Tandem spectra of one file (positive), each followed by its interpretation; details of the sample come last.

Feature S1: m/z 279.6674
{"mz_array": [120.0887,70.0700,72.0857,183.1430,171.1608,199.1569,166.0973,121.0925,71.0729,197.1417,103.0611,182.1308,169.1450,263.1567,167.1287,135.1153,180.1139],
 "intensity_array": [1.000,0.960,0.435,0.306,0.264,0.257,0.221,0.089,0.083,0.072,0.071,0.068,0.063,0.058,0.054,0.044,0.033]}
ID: No formula scored well. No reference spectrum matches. RT 4.6 min.

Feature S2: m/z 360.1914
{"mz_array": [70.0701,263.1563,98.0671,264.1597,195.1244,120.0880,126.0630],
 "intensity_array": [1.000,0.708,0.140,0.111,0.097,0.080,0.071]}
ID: Tentative composition C19H26N3O4+. Possibly formed in the source. RT 4.6 min.

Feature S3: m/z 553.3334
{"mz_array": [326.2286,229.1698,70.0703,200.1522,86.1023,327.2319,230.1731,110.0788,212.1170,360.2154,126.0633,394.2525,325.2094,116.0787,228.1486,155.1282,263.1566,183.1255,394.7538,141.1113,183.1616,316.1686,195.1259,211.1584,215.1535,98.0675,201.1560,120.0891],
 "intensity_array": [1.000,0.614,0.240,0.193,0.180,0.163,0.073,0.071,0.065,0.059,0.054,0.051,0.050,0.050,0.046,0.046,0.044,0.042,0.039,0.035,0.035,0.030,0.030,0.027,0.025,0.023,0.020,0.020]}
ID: Likely formula C26H44N6O7 ([M+H]+, ion C26H45N6O7+). A better scan would help confirm this. (p = 0.93). RT 4.6 min.
Annotated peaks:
- m/z 326.2286 C13H32N3O6+
- m/z 325.2094 C12H29N4O6+
- m/z 229.1698 C15H21N2+
- m/z 228.1486 C14H18N3+
- m/z 155.1282 C7H15N4+

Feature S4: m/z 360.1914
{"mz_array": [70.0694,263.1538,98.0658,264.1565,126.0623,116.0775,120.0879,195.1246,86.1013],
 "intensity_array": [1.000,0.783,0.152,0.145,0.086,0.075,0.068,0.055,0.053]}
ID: Composition C19H26N3O4+; not identified further. A better scan would help confirm this. RT 4.7 min.

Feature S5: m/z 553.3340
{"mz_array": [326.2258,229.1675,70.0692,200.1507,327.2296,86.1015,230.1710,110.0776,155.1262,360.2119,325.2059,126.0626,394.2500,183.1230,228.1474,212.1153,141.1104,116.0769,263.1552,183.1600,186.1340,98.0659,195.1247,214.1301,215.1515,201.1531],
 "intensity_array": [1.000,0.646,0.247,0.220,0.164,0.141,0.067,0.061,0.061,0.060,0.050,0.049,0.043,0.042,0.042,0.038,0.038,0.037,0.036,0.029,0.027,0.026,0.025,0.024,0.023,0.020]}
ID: [M+H]+ of C26H44N6O7; a weak lead is CCC(C)C(NC(=O)C(N)CC(N)=O)C(=O)N1CCCC1C(=O)N1CCCC1C(=O)NC(CC(C)C)C(=O)O or something close to it. Class: Polypeptides. A better scan would help confirm this. (p = 0.52). RT 4.7 min.
Candidates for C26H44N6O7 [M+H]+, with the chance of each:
- 28% CCC(C)C(NC(=O)C(N)CC(N)=O)C(=O)N1CCCC1C(=O)N1CCCC1C(=O)NC(CC(C)C)C(=O)O
- 8% CCC(C)C(NC(=O)C1CCCN1C(=O)C1CCCN1C(=O)C(NC(=O)C(N)CC(N)=O)C(C)CC)C(=O)O (in silico)
- 64% other
Annotated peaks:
- m/z 394.2500 C24H32N3O2+
- m/z 360.2119 C16H30N3O6+
- m/z 200.1507 C8H18N5O+

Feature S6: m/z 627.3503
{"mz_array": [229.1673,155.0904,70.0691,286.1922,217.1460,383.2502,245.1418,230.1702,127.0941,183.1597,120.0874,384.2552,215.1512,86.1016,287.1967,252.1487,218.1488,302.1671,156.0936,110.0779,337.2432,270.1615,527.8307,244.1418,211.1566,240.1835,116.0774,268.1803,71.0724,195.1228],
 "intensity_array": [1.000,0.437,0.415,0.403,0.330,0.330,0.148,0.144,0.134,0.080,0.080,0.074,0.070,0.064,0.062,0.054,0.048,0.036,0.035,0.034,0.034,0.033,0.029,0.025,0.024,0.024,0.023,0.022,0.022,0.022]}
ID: Tentative composition C32H47N6O7+. A better scan would help confirm this. (p = 0.72). RT 4.7 min.
Candidates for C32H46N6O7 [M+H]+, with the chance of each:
- 24% Isoleucine, L-prolyl-phenylalanyl-prolylglycyl-prolyl-, CCC(C)C(NC(=O)C1CCCN1C(=O)CNC(=O)C1CCCN1C(=O)C(Cc1ccccc1)NC(=O)C1CCCN1)C(=O)O
- 76% other
Annotated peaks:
- m/z 286.1922 C17H24N3O+
- m/z 252.1487 C16H18N3+
- m/z 245.1418 C15H19NO2+•
- m/z 215.1512 C9H19N4O2+
- m/z 183.1597 C9H19N4+

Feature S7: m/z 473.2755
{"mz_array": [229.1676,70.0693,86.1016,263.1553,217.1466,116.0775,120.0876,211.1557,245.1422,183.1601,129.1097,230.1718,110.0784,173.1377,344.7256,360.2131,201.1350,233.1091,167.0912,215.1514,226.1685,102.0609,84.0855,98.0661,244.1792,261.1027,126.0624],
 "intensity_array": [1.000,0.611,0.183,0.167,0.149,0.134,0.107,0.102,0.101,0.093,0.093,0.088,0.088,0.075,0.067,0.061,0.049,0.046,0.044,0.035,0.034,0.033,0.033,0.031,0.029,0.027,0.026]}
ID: Likely formula C25H36N4O5 ([M+H]+, ion C25H37N4O5+). Class: Polypeptides. A better scan would help confirm this. (p = 0.91). RT 4.7 min.
Candidates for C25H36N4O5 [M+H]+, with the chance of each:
- 14% CC(C)CC(NC(=O)C(Cc1ccccc1)NC(=O)C1CCCN1C(=O)C1CCCN1)C(=O)O (in silico)
- 6% CCC(C)C(NC(=O)C(Cc1ccccc1)NC(=O)C1CCCN1C(=O)C1CCCN1)C(=O)O (in silico)
- 80% other
Annotated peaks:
- m/z 263.1553 C18H19N2+
- m/z 245.1422 C15H19NO2+•
- m/z 217.1466 C14H19NO+•
- m/z 211.1557 C10H19N4O+
- m/z 201.1350 C8H17N4O2+
- m/z 183.1601 C9H19N4+
- m/z 167.0912 C6H15O5+

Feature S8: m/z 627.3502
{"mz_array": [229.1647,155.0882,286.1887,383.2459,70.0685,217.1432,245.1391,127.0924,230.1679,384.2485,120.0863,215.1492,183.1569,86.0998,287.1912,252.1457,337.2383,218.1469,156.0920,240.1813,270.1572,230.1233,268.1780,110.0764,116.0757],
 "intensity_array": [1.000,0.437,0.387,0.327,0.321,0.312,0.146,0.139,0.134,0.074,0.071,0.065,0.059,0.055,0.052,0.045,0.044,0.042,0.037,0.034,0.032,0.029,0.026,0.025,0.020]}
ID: Likely formula C32H46N6O7 ([M+H]+, ion C32H47N6O7+). A better scan would help confirm this. (p = 0.77). RT 4.7 min.
Candidates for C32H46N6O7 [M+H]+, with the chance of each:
- 28% Isoleucine, L-prolyl-phenylalanyl-prolylglycyl-prolyl-, CCC(C)C(NC(=O)C1CCCN1C(=O)CNC(=O)C1CCCN1C(=O)C(Cc1ccccc1)NC(=O)C1CCCN1)C(=O)O
- 72% other
Annotated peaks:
- m/z 252.1457 C11H18N5O2+
- m/z 217.1432 C11H21O4+
- m/z 215.1492 C9H19N4O2+

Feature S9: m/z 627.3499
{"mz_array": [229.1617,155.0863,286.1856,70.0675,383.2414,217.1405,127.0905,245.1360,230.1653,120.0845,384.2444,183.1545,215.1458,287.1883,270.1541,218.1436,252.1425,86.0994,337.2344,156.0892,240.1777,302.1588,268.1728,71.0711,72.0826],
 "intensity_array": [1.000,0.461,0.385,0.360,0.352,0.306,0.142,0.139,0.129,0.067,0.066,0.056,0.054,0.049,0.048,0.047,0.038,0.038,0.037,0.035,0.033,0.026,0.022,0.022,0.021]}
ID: Composition C32H47N6O7+; not identified further. A better scan would help confirm this. RT 4.7 min.

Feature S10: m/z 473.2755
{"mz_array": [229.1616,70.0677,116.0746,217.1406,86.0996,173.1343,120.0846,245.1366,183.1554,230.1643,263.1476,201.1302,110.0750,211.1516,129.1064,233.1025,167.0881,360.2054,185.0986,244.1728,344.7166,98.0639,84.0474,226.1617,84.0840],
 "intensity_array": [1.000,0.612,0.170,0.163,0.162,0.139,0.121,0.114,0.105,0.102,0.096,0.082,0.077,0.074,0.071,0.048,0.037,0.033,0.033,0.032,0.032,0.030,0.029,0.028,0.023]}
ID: Tentative composition C25H37N4O5+. This ion alone may not settle the call. Much of the strong signal is not assigned to this ion. RT 4.7 min.

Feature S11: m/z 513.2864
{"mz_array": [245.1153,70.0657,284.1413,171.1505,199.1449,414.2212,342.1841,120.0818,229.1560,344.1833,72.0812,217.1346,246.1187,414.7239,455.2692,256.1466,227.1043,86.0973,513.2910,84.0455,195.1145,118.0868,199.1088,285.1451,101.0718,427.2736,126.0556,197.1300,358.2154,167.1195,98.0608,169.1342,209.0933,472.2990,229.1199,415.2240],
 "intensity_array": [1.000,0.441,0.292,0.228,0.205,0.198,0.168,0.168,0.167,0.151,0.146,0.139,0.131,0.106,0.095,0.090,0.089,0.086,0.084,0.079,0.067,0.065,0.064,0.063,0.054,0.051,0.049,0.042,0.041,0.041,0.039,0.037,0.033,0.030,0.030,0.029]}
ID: Low-mass fragments fit 118.0868 C5H12NO2+, 101.0718 C4H9N2O+, 86.0973 C5H12N+, 72.0812 C4H10N+, 70.0657 C4H8N+. Possible markers: 70.0657 (proline immonium). No formula scored well. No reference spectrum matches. RT 4.8 min.

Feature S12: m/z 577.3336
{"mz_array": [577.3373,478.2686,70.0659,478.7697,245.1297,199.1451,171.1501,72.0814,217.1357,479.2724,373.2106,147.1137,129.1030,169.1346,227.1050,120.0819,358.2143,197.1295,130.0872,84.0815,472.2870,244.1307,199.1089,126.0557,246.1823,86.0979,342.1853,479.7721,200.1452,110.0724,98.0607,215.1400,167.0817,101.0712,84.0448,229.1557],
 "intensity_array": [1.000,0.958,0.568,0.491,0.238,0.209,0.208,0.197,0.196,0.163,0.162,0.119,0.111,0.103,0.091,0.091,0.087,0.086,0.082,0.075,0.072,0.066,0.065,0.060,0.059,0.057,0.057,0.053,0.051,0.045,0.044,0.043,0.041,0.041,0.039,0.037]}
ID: Low-mass fragments fit 171.1501 C9H19N2O+, 129.1030 C6H13N2O+, 126.0557 C6H8NO2+, 84.0815 C5H10N+, 72.0814 C4H10N+, 70.0659 C4H8N+. Possible markers: 70.0659 (proline immonium). No formula scored well. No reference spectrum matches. RT 4.8 min.

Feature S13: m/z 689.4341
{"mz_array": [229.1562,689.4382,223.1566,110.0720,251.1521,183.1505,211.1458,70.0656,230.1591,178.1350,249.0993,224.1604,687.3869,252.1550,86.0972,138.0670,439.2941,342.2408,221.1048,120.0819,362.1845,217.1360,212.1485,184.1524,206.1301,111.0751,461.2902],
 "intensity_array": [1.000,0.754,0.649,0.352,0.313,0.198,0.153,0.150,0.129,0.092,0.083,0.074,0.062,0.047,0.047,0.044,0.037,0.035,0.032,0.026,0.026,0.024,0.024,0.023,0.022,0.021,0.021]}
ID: [M+H]+ of C34H56N8O7; a weak lead is CC(C)CC(NC(=O)C1CCCN1C(=O)C(CC(C)C)NC(=O)C1CCCN1C(=O)C(CC(C)C)NC(=O)C(N)Cc1cnc[nH]1)C(=O)O or something close to it. (p = 0.51). RT 4.8 min.
Candidates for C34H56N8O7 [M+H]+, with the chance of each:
- 31% CC(C)CC(NC(=O)C1CCCN1C(=O)C(CC(C)C)NC(=O)C1CCCN1C(=O)C(CC(C)C)NC(=O)C(N)Cc1cnc[nH]1)C(=O)O
- 4% CC(C)CC(N)C(=O)NC(Cc1cnc[nH]1)C(=O)NC(CC(C)C)C(=O)N1CCCC1C(=O)NC(CC(C)C)C(=O)N1CCCC1C(=O)O
- 65% other
Annotated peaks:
- m/z 689.4382 C34H57N8O7+ (precursor)
- m/z 251.1521 C14H21NO3+•
- m/z 229.1562 C14H19N3+•
- m/z 138.0670 C6H8N3O+
- m/z 110.0720 C5H8N3+
- m/z 86.0972 C5H12N+
- m/z 70.0656 C4H8N+

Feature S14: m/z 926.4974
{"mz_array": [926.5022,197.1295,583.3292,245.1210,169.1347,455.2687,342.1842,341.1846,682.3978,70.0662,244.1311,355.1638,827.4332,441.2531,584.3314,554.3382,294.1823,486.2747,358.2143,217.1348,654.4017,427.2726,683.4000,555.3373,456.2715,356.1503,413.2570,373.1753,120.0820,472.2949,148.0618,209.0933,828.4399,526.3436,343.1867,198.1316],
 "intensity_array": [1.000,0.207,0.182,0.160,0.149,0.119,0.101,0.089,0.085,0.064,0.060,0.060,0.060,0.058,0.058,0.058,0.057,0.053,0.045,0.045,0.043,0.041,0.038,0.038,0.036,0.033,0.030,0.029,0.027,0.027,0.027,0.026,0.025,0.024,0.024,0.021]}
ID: Tentative composition C45H68N9O12+. (p = 0.70). RT 4.8 min.
Candidates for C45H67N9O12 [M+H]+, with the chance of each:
- 11% CCC(C)C(NC(=O)C(Cc1ccccc1)NC(=O)C1CCCN1C(=O)C1CCCN1C(=O)C(N)C(C)C)C(=O)NC(CCC(N)=O)C(=O)N1CCCC1C(=O)NC(CCC(=O)O)C(=O)O
- 3% CC(C)CC(NC(=O)C(Cc1ccccc1)NC(=O)C1CCCN1C(=O)C1CCCN1C(=O)C(N)C(C)C)C(=O)NC(CCC(N)=O)C(=O)N1CCCC1C(=O)NC(CCC(=O)O)C(=O)O (in silico)
- 86% other
Annotated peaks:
- m/z 926.5022 C45H68N9O12+ (precursor)
- m/z 294.1823 C15H24N3O3+
- m/z 244.1311 C11H14N7+
- m/z 197.1295 C10H17N2O2+
- m/z 148.0618 C6H6N5+

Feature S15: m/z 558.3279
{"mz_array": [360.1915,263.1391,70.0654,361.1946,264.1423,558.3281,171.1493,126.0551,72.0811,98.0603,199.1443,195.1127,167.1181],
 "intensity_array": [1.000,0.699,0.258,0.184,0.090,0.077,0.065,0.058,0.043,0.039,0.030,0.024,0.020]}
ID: [M+H]+ of C29H43N5O6; probably CC(C)C(N)C(=O)NC(C(=O)N1CCCC1C(=O)N1CCCC1C(=O)NC(Cc1ccccc1)C(=O)O)C(C)C or a near isomer. Class: Polypeptides. (p = 0.79). RT 4.8 min.
Candidates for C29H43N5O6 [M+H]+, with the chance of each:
- 79% CC(C)C(N)C(=O)NC(C(=O)N1CCCC1C(=O)N1CCCC1C(=O)NC(Cc1ccccc1)C(=O)O)C(C)C
- 21% other
Annotated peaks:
- m/z 558.3281 C29H44N5O6+ (precursor)
- m/z 360.1915 C19H26N3O4+
- m/z 263.1391 C14H19N2O3+
- m/z 171.1493 C9H19N2O+
- m/z 126.0551 C6H8NO2+
- m/z 72.0811 C4H10N+
- m/z 70.0654 C4H8N+

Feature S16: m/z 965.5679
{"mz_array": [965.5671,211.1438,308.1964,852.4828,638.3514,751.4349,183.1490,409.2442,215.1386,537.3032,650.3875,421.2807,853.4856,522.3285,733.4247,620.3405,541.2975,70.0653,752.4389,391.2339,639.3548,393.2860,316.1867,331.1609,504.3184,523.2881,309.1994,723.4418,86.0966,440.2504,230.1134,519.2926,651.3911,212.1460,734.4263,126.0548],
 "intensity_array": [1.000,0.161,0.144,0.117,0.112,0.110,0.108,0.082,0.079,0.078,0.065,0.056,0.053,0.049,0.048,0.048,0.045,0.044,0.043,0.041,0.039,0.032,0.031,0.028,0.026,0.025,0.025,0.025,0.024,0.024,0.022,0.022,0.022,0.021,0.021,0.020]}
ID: [M+H]+ of C45H76N10O13; a weak lead is CCC(C)C(N)C(=O)N1CCCC1C(=O)N1CCCC1C(=O)NC(CC(C)C)C(=O)NC(C(=O)NC(CCC(N)=O)C(=O)NC(C(=O)N1CCCC1C(=O)NC(C(=O)O)C(C)C)C(C)O)C(C)O or something close to it. Class: Polypeptides. (p = 0.52). RT 4.8 min.
Candidates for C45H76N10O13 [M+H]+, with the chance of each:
- 52% CCC(C)C(N)C(=O)N1CCCC1C(=O)N1CCCC1C(=O)NC(CC(C)C)C(=O)NC(C(=O)NC(CCC(N)=O)C(=O)NC(C(=O)N1CCCC1C(=O)NC(C(=O)O)C(C)C)C(C)O)C(C)O
- 48% other
Annotated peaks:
- m/z 965.5671 C45H77N10O13+ (precursor)
- m/z 308.1964 C16H26N3O3+
- m/z 230.1134 C9H16N3O4+
- m/z 215.1386 C10H19N2O3+
- m/z 211.1438 C11H19N2O2+
- m/z 183.1490 C10H19N2O+
- m/z 126.0548 C6H8NO2+
- m/z 86.0966 C5H12N+
- m/z 70.0653 C4H8N+

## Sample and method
Sample origin: Burkholderia
Instrument: impact
Time: 24 h
Medium: LB
Extract: solid-phase extraction
Project: Burkholderia trimethoprim LB
Tags: Burkholderia, Trimethoprim
